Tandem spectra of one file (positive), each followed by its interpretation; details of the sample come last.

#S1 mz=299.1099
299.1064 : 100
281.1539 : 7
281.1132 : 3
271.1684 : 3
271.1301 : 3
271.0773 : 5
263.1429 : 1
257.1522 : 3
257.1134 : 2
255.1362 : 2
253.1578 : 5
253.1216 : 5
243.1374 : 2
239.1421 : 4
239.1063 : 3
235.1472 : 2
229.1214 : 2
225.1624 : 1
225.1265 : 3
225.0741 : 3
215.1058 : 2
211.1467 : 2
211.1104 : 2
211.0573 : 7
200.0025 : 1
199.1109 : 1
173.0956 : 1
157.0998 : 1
Reads as calcium adduct ion (CaC12H23N2O2S+). (p = 0.62). Elutes at 6.1 min.

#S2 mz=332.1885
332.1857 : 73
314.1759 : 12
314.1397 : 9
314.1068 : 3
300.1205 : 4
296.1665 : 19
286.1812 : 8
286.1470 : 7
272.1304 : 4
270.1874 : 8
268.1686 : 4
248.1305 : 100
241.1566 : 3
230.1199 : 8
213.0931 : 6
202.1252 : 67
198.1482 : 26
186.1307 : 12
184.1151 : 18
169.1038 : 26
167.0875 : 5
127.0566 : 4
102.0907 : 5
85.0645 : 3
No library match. Formula candidates: C16H30NO4S+ (score 0.89, explains 76%). Top candidate: [M+H]+ of C16H29NO4S. Under C16H30NO4S+: fragments: 296.1665 C16H26NO2S+, 286.1470 C14H24NO3S+, 270.1874 C15H28NOS+, 248.1305 C11H22NO3S+, 230.1199 C11H20NO2S+, 213.0931 C11H17O2S+, 202.1252 C10H20NOS+, 198.1482 C11H20NO2+, 186.1307 C10H20NS+, 184.1151 C10H18NS+, 169.1038 C10H17S+, 167.0875 C10H15S+, 102.0907 C5H12NO+. Neutral losses: H2O to 314.1759, 2 H2O to 296.1665, C6H10O4 to 186.1307. Elutes at 6.1 min.

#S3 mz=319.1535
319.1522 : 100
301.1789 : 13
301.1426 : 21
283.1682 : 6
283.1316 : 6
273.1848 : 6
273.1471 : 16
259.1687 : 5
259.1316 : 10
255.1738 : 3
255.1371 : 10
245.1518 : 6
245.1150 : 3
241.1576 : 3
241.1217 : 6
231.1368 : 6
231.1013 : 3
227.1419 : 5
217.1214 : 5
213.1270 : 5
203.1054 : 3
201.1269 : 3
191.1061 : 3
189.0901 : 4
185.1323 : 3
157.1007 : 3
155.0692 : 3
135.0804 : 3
Ion C18H23O5+, likely [M+H]+ of C18H22O5; structure open. (p = 0.86). Elutes at 6.1 min.
Peak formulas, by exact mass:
319.1522 C18H23O5+ (precursor)
301.1426 C18H21O4+
283.1316 C18H19O3+
273.1471 C17H21O3+
259.1316 C16H19O3+
255.1371 C17H19O2+
245.1518 C16H21O2+
241.1576 C17H21O+
241.1217 C16H17O2+
231.1368 C15H19O2+
231.1013 C14H15O3+
227.1419 C16H19O+
217.1214 C14H17O2+
213.1270 C15H17O+
203.1054 C13H15O2+
201.1269 C14H17O+
191.1061 C12H15O2+
189.0901 C12H13O2+
185.1323 C14H17+
157.1007 C12H13+
155.0692 C8H11O3+
135.0804 C9H11O+

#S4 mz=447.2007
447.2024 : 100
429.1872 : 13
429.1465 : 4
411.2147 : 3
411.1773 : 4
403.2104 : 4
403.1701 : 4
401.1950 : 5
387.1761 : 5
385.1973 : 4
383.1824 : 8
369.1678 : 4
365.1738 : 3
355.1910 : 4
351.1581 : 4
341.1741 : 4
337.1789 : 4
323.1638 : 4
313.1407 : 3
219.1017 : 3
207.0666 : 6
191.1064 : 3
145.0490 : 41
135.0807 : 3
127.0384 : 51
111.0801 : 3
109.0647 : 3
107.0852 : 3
The ion is C24H31O8+. A better scan would help confirm this. (p = 0.95). Elutes at 6.1 min.
Peak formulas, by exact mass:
447.2024 C24H31O8+ (precursor)
411.1773 C24H27O6+
403.2104 C23H31O6+
401.1950 C23H29O6+
369.1678 C22H25O5+
365.1738 C23H25O4+
351.1581 C22H23O4+
341.1741 C21H25O4+
337.1789 C22H25O3+
323.1638 C21H23O3+
219.1017 C13H15O3+
191.1064 C12H15O2+
145.0490 C6H9O4+
135.0807 C9H11O+
127.0384 C6H7O3+
111.0801 C7H11O+
109.0647 C7H9O+
107.0852 C8H11+

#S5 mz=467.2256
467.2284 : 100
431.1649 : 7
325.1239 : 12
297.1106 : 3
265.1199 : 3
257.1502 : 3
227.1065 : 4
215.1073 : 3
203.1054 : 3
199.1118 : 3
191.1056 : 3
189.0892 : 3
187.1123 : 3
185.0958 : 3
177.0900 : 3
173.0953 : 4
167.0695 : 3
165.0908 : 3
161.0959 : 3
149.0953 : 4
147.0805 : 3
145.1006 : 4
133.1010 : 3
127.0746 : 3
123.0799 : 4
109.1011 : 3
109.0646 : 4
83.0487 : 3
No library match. Formula: undetermined. Small ions: 165.0908 C10H13O2+, 149.0953 C10H13O+, 145.1006 C11H13+, 133.1010 C10H13+, 127.0746 C7H11O2+, 123.0799 C8H11O+, 109.1011 C8H13+, 109.0646 C7H9O+, 83.0487 C5H7O+. Elutes at 6.2 min.

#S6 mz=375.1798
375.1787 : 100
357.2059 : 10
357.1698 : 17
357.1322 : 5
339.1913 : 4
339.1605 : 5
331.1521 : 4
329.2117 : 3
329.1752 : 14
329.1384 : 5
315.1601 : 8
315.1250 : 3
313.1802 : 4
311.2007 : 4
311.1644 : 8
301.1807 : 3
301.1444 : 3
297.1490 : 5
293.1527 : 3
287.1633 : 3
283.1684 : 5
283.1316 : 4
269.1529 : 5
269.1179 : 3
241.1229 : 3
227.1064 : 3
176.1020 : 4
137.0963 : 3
Ion C21H27O6+, likely [M+H]+ of C21H26O6; structure open. Elutes at 6.2 min.

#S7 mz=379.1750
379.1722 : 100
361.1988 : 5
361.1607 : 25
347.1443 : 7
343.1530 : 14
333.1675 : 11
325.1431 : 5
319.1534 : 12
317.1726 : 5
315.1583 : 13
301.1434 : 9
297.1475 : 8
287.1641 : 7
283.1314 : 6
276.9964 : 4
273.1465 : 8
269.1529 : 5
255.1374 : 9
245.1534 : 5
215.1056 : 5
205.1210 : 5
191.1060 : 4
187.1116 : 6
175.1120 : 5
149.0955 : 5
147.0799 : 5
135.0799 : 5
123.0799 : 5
Ion C20H27O7+, likely [M+H]+ of C20H26O7; structure open. (p = 0.85). Elutes at 6.2 min.
Peak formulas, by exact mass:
379.1722 C20H27O7+ (precursor)
343.1530 C20H23O5+
333.1675 C19H25O5+
325.1431 C20H21O4+
319.1534 C18H23O5+
317.1726 C19H25O4+
315.1583 C19H23O4+
301.1434 C18H21O4+
297.1475 C19H21O3+
287.1641 C18H23O3+
283.1314 C18H19O3+
269.1529 C18H21O2+
255.1374 C17H19O2+
245.1534 C16H21O2+
215.1056 C14H15O2+
205.1210 C13H17O2+
191.1060 C12H15O2+
187.1116 C13H15O+
175.1120 C12H15O+
149.0955 C10H13O+
147.0799 C10H11O+
135.0799 C9H11O+
123.0799 C8H11O+

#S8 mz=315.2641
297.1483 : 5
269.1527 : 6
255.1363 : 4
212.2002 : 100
Likely 2-[3-(decanoylamino)propyl-dimethylazaniumyl]acetate, CCCCCCCCCC(=O)NCCC[N+](C)(C)CC(=O)[O-] (C17H34N2O3, [M+H]+). (p = 0.72). Elutes at 6.2 min.
Candidates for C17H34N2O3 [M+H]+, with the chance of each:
2-[3-(decanoylamino)propyl-dimethylazaniumyl]acetate, CCCCCCCCCC(=O)NCCC[N+](C)(C)CC(=O)[O-] (0.72)
not listed (0.28)
Peak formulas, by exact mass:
212.2002 C13H26NO+ (*CCCNC(=O)CCCCCCCCC)

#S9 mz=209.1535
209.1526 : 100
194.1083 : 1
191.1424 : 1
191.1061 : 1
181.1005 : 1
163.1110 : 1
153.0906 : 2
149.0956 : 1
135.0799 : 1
Ion C13H21O2+, likely [M+H]+ of C13H20O2; structure open. (p = 0.84). Elutes at 6.3 min.
Peak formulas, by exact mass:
209.1526 C13H21O2+ (precursor)
191.1424 C13H19O+
163.1110 C11H15O+
153.0906 C9H13O2+
149.0956 C10H13O+
135.0799 C9H11O+

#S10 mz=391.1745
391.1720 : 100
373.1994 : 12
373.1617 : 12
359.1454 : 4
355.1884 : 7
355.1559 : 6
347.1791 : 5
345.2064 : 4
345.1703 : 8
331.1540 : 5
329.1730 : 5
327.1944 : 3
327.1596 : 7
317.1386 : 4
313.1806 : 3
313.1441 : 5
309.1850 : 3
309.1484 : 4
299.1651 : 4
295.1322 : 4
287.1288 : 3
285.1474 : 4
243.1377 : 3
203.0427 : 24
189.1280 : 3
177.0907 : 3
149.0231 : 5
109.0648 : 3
The ion is C21H27O7+. Elutes at 6.3 min.

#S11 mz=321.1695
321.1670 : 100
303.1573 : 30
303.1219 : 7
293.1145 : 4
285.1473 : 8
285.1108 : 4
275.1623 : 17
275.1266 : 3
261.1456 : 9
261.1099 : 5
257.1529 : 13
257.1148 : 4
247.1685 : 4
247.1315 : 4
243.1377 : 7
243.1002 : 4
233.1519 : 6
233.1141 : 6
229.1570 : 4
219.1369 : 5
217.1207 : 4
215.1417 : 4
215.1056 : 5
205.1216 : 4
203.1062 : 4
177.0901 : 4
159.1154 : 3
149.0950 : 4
The ion is C18H25O5+. A better scan would help confirm this. (p = 0.94). Elutes at 6.4 min.
Peak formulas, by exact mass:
321.1670 C18H25O5+ (precursor)
303.1573 C18H23O4+
285.1473 C18H21O3+
275.1623 C17H23O3+
275.1266 C16H19O4+
257.1529 C17H21O2+
247.1685 C16H23O2+
247.1315 C15H19O3+
243.1377 C16H19O2+
243.1002 C15H15O3+
233.1519 C15H21O2+
229.1570 C16H21O+
219.1369 C14H19O2+
217.1207 C14H17O2+
215.1417 C15H19O+
215.1056 C14H15O2+
205.1216 C13H17O2+
203.1062 C13H15O2+
177.0901 C11H13O2+
159.1154 C12H15+
149.0950 C10H13O+

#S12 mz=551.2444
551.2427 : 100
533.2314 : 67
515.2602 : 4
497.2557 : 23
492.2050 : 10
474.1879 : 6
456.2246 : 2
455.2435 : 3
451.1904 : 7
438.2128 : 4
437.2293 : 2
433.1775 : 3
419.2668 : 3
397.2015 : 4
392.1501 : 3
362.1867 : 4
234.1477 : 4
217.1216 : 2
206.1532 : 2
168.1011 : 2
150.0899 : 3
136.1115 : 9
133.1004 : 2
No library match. Formula: undetermined. Neutral losses: H2O to 533.2314. Small ions: 136.1115 C9H14N+. Elutes at 6.4 min.

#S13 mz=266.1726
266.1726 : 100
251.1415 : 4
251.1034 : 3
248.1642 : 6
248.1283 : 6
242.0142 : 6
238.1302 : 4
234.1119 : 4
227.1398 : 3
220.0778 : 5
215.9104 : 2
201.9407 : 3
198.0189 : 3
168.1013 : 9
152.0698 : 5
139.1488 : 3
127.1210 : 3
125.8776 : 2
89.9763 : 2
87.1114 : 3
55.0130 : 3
Best ion formula, uncertain: C13H25NNaO3+. Another ion of the same compound would help confirm this. Elutes at 6.4 min.

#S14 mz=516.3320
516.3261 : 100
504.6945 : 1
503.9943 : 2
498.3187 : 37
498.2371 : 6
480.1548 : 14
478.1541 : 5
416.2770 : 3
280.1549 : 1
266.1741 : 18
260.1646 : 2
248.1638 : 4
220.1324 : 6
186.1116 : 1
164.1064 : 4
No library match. Formula: undetermined. Neutral losses: H2O to 498.3187. Small ions: 164.1064 C10H14NO+. Elutes at 6.5 min.

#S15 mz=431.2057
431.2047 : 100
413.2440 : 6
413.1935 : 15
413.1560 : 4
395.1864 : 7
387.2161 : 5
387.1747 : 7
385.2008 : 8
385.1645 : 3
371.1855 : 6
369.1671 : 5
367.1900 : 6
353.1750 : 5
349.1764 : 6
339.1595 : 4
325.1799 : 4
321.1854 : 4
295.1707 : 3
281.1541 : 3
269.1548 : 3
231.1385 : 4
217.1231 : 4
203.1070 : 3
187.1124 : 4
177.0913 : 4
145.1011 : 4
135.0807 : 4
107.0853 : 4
The ion is C24H31O7+. Elutes at 6.6 min.

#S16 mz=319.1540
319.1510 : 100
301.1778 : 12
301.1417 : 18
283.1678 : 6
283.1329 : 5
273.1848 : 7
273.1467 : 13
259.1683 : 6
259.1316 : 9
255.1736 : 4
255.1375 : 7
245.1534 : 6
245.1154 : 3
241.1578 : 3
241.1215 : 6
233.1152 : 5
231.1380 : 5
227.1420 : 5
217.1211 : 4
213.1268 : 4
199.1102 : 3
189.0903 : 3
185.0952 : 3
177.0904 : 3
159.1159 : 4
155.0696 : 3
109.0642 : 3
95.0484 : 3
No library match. Formula: undetermined. Neutral losses: H2O to 301.1417, CH2O2 to 273.1467, C2H4O2 to 259.1316, CH2O2 + H2O to 255.1375. Small ions: 159.1159 C12H15+, 155.0696 C8H11O3+, 109.0642 C7H9O+, 95.0484 C6H7O+. Elutes at 6.6 min.

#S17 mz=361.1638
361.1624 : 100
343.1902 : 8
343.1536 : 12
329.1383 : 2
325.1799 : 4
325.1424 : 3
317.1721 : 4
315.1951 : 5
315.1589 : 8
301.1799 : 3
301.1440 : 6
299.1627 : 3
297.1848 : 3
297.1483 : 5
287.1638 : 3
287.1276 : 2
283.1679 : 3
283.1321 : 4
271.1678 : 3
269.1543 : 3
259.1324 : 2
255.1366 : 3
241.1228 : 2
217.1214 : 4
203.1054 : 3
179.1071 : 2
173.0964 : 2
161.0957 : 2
Ion C20H25O6+, likely [M+H]+ of C20H24O6; structure open. (p = 0.81). Elutes at 6.6 min.
Peak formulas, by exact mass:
361.1624 C20H25O6+ (precursor)
343.1536 C20H23O5+
329.1383 C19H21O5+
325.1424 C20H21O4+
315.1589 C19H23O4+
299.1627 C19H23O3+
297.1483 C19H21O3+
287.1638 C18H23O3+
287.1276 C17H19O4+
283.1679 C19H23O2+
283.1321 C18H19O3+
271.1678 C18H23O2+
259.1324 C16H19O3+
255.1366 C17H19O2+
217.1214 C14H17O2+
203.1054 C13H15O2+
179.1071 C11H15O2+
173.0964 C12H13O+
161.0957 C11H13O+

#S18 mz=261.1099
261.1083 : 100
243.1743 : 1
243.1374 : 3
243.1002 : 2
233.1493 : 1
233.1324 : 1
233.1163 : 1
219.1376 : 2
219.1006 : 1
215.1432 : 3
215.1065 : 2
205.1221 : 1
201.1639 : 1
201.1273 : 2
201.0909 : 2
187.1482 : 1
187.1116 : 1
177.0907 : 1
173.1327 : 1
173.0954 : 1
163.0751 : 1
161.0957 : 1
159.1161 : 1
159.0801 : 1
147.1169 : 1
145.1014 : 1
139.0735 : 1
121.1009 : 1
Best ion formula, uncertain: C13H18NaO4+. A better scan would help confirm this. Elutes at 6.6 min.

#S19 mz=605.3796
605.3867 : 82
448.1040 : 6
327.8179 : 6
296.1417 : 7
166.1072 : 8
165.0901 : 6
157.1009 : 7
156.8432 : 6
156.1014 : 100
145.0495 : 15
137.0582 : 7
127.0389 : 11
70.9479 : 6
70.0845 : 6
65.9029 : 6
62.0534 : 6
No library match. Formula candidates: C33H53N2O8+ (score 0.36, explains 58%). Small ions: 166.1072 C6H16NO4+, 157.1009 C12H13+, 156.1014 C8H14NO2+, 127.0389 C6H7O3+. Elutes at 6.7 min.

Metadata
Source given for the study: environmental samples
Instrument: LTQ Orbitrap Elite
This injection: method: LC-MS/MS positive mode, LTQ Orbitrap Elite; setting: pier ocean water; material: seawater or river water; extract: PPL solid-phase extraction; latitude and longitude as deposited: 32.87 N, 117.26 W
Data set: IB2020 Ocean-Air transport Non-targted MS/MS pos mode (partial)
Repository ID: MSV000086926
